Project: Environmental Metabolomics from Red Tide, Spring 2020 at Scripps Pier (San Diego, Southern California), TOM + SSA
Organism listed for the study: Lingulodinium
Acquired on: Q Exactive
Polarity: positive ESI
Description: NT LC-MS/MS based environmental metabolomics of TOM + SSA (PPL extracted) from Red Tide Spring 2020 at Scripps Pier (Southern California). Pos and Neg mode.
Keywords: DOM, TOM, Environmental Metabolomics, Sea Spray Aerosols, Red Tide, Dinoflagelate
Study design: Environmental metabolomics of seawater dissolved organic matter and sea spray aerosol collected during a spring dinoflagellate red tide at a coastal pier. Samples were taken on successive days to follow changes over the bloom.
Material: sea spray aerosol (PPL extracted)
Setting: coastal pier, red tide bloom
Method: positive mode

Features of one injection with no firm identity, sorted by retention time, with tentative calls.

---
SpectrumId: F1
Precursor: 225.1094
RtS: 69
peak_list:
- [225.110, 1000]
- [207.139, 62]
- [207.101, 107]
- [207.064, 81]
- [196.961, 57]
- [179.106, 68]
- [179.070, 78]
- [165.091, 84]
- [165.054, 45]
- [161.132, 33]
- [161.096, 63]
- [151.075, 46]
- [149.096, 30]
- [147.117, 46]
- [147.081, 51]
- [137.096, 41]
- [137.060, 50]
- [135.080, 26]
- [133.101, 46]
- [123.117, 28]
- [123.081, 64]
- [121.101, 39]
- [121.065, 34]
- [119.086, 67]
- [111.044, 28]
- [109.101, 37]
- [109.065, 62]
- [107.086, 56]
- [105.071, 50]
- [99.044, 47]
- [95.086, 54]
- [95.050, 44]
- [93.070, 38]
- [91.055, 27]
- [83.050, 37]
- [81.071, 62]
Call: Tentative composition C10H18NaO4+. A better scan would help confirm this. (p = 0.76).
Peak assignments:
  m/z 225.110 C10H18NaO4+ (precursor)
  m/z 165.091 C10H13O2+ loss of H5NaO2
  m/z 151.075 C9H11O2+ loss of CH7NaO2
  m/z 149.096 C10H13O+ loss of H5NaO3
  m/z 147.081 C10H11O+ loss of H7NaO3
  m/z 137.096 C9H13O+ loss of CH5NaO3
  m/z 137.060 C8H9O2+ loss of C2H9NaO2
  m/z 123.117 C9H15+ loss of CH3NaO4
  m/z 121.065 C8H9O+ loss of C2H9NaO3
  m/z 119.086 C9H11+ loss of CH7NaO4
  m/z 111.044 C6H7O2+ loss of C4H11NaO2
  m/z 109.101 C8H13+ loss of C2H5NaO4
  m/z 109.065 C7H9O+ loss of C3H9NaO3
  m/z 107.086 C8H11+ loss of C2H7NaO4
  m/z 105.071 C8H9+ loss of C2H9NaO4
  m/z 99.044 C5H7O2+ loss of C5H11NaO2
  m/z 95.086 C7H11+ loss of C3H7NaO4
  m/z 95.050 C6H7O+ loss of C4H11NaO3
  m/z 93.070 C7H9+ loss of C3H9NaO4
  m/z 91.055 C7H7+ loss of C3H11NaO4
  m/z 83.050 C5H7O+ loss of C5H11NaO3
  m/z 81.071 C6H9+ loss of C4H9NaO4

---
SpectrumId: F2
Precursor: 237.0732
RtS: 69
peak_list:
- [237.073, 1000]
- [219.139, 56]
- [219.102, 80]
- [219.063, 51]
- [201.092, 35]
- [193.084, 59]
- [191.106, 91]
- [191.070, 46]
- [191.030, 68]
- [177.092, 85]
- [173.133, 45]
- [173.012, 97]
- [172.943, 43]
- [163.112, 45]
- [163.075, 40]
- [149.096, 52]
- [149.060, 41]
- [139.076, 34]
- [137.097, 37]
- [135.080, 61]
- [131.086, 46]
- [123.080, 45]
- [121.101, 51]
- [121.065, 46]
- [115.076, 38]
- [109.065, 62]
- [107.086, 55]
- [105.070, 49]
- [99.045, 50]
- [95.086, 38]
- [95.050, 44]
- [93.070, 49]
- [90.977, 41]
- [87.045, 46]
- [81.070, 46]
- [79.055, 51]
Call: Ion C10H14NaO5+, likely [M+Na]+ of C10H14O5; structure open. (p = 0.79).
Peak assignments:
  m/z 237.073 C10H14NaO5+ (precursor)
  m/z 219.063 C10H12NaO4+ loss of H2O
  m/z 193.084 C9H14NaO3+ loss of CO2
  m/z 163.075 C10H11O2+ loss of H3NaO3
  m/z 149.060 C9H9O2+ loss of CH5NaO3
  m/z 139.076 C8H11O2+ loss of C2H3NaO3
  m/z 121.065 C8H9O+ loss of C2H5NaO4
  m/z 115.076 C6H11O2+ loss of C4H3NaO3
  m/z 109.065 C7H9O+ loss of C3H5NaO4
  m/z 107.086 C8H11+ loss of C2H3NaO5
  m/z 105.070 C8H9+ loss of C2H5NaO5
  m/z 99.045 C5H7O2+ loss of C5H7NaO3
  m/z 95.086 C7H11+ loss of C3H3NaO5
  m/z 95.050 C6H7O+ loss of C4H7NaO4
  m/z 93.070 C7H9+ loss of C3H5NaO5
  m/z 87.045 C4H7O2+ loss of C6H7NaO3
  m/z 81.070 C6H9+ loss of C4H5NaO5
  m/z 79.055 C6H7+ loss of C4H7NaO5

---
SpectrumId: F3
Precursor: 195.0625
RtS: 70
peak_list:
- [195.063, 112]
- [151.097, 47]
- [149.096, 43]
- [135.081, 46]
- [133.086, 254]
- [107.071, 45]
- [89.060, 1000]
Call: Tentative composition C8H12NaO4+. This spectrum alone may not be enough to confirm it. (p = 0.66).
Peak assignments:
  m/z 195.063 C8H12NaO4+ (precursor)
  m/z 107.071 C4H11O3+ loss of C4HNaO
  m/z 89.060 C4H9O2+ loss of C4H3NaO2

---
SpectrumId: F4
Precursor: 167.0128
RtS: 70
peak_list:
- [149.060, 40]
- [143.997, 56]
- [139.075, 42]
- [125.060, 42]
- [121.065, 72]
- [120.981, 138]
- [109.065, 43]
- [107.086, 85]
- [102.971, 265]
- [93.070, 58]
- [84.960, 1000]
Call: Reads as inorganic or metal-containing ion. (p = 0.80)

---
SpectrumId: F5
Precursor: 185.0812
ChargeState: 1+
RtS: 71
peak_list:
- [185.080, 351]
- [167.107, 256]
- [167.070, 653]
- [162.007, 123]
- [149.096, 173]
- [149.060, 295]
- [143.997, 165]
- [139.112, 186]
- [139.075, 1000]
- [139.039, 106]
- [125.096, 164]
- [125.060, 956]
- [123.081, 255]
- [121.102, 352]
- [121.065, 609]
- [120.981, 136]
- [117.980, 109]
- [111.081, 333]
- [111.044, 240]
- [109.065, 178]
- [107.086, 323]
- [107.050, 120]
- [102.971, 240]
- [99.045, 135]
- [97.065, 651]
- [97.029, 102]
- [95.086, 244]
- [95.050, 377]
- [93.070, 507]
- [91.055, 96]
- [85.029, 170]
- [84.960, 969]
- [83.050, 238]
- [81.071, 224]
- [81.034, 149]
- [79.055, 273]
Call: Ion C9H13O4+, likely [M+H]+ of C9H12O4; structure open. (p = 0.80).
Peak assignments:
  m/z 185.080 C9H13O4+ (precursor)
  m/z 167.070 C9H11O3+ loss of H2O
  m/z 149.060 C9H9O2+ loss of 2 H2O
  m/z 139.075 C8H11O2+ loss of CH2O2
  m/z 139.039 C7H7O3+ loss of C2H6O
  m/z 125.060 C7H9O2+ loss of C2H4O2
  m/z 121.065 C8H9O+ loss of CH2O2 + H2O
  m/z 111.081 C7H11O+ loss of C2H2O3
  m/z 111.044 C6H7O2+ loss of C3H6O2
  m/z 109.065 C7H9O+ loss of C2H4O3
  m/z 107.086 C8H11+ loss of CH2O4
  m/z 107.050 C7H7O+ loss of C2H6O3
  m/z 99.045 C5H7O2+ loss of C4H6O2
  m/z 97.065 C6H9O+ loss of C3H4O3
  m/z 97.029 C5H5O2+ loss of C4H8O2
  m/z 95.086 C7H11+ loss of C2H2O4
  m/z 95.050 C6H7O+ loss of C3H6O3
  m/z 93.070 C7H9+ loss of C2H4O4
  m/z 91.055 C7H7+ loss of C2H6O4
  m/z 85.029 C4H5O2+ loss of C5H8O2
  m/z 83.050 C5H7O+ loss of C4H6O3
  m/z 81.071 C6H9+ loss of C3H4O4
  m/z 81.034 C5H5O+ loss of C4H8O3
  m/z 79.055 C6H7+ loss of C3H6O4

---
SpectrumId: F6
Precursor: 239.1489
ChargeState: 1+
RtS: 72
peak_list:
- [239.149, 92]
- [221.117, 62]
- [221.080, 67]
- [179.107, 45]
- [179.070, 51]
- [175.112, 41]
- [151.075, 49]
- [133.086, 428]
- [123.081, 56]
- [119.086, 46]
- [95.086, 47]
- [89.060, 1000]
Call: Likely pentaethylene glycol, OCCOCCOCCOCCOCCO (C10H22O6, [M+H]+). Class: Organooxygen compounds. (p = 0.84).
Chance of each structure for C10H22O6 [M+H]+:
  pentaethylene glycol, OCCOCCOCCOCCOCCO 0.84
  not listed 0.16
Peak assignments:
  m/z 239.149 C10H23O6+ (precursor)
  m/z 151.075 C9H11O2+ loss of CH12O4
  m/z 119.086 C9H11+ loss of CH12O6
  m/z 95.086 C7H11+ loss of C3H12O6
  m/z 89.060 C4H9O2+ (piece *CCOCCO)

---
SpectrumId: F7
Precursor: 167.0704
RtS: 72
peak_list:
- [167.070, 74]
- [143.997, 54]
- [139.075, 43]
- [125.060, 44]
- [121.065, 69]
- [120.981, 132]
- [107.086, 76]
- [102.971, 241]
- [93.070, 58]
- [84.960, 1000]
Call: Ion C9H11O3+, likely [M+H]+ of C9H10O3; structure open. Much of the strong signal is not assigned to this ion.

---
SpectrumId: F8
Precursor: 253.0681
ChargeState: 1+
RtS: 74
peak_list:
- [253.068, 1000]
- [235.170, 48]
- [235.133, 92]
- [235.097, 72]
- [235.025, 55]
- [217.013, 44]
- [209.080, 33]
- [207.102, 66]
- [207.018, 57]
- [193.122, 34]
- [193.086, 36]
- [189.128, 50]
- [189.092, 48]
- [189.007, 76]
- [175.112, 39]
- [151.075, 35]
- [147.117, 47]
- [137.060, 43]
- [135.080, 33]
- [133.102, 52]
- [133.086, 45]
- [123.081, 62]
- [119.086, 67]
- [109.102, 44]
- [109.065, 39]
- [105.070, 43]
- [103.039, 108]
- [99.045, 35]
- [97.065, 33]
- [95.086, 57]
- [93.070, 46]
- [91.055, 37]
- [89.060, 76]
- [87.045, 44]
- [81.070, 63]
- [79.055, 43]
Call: Ion C10H14NaO6+, likely [M+Na]+ of C10H14O6; structure open. A better scan would help confirm this. (p = 0.78).
Peak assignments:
  m/z 253.068 C10H14NaO6+ (precursor)
  m/z 151.075 C9H11O2+ loss of CH3NaO4
  m/z 137.060 C8H9O2+ loss of C2H5NaO4
  m/z 109.065 C7H9O+ loss of C3H5NaO5
  m/z 105.070 C8H9+ loss of C2H5NaO6
  m/z 103.039 C4H7O3+ loss of C6H7NaO3
  m/z 99.045 C5H7O2+ loss of C5H7NaO4
  m/z 97.065 C6H9O+ loss of C4H5NaO5
  m/z 95.086 C7H11+ loss of C3H3NaO6
  m/z 93.070 C7H9+ loss of C3H5NaO6
  m/z 91.055 C7H7+ loss of C3H7NaO6
  m/z 89.060 C4H9O2+ loss of C6H5NaO4
  m/z 87.045 C4H7O2+ loss of C6H7NaO4
  m/z 81.070 C6H9+ loss of C4H5NaO6
  m/z 79.055 C6H7+ loss of C4H7NaO6
